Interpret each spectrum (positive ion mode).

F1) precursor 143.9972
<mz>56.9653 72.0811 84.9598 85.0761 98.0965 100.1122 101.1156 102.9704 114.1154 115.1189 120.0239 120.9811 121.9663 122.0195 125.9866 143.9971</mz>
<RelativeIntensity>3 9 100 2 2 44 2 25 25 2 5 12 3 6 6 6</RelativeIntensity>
Likely inorganic or metal-containing ion. A better scan would help confirm this. tR 20 s.

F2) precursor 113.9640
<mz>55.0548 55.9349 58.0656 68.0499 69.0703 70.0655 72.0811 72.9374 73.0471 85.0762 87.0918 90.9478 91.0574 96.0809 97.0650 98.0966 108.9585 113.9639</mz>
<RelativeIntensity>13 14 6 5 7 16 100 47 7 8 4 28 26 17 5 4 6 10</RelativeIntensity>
Likely iron adduct ion: FeC2H4NO+. A better scan would help confirm this. tR 26 s.

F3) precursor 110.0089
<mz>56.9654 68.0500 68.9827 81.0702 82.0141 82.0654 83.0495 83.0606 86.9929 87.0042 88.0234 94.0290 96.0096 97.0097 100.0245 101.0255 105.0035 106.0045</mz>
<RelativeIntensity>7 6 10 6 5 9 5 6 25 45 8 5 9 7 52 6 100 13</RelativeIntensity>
Likely magnesium adduct ion: MgC3H4NO2+. tR 27 s.

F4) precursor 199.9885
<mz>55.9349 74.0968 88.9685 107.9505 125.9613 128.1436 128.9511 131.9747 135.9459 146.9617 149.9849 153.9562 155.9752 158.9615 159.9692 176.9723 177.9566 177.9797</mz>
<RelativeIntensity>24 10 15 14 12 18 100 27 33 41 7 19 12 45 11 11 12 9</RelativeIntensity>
Likely inorganic or metal-containing ion. tR 27 s.

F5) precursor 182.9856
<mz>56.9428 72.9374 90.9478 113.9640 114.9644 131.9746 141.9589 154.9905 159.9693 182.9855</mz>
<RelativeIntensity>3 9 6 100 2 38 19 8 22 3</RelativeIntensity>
Likely inorganic or metal-containing ion. tR 25 s.

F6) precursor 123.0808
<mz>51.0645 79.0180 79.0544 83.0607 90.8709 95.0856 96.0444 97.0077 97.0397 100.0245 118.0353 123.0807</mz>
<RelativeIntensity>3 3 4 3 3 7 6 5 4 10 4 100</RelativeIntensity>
C8H11O+; most likely C8H10O as [M+H]+. No structure assigned. tR 19 s.

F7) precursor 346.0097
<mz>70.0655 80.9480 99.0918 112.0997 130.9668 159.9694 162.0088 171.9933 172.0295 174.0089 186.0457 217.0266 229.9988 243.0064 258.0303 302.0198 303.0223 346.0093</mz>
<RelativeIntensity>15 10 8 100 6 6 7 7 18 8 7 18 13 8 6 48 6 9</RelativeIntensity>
Likely iron adduct ion: FeC10H14N2O8+. A better scan would help confirm this. tR 25 s.

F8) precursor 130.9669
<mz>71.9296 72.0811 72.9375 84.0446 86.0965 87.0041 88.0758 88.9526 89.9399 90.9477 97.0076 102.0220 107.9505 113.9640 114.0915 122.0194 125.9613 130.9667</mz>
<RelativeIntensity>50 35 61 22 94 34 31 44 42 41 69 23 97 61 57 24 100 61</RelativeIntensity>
Likely iron adduct ion: FeC2H5NO2+. tR 26 s.

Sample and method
Species: Rattus norvegicus
MS platform: Q Exactive
This injection: sex: female
Data set: Nicotine Feeding Response Metabolomics
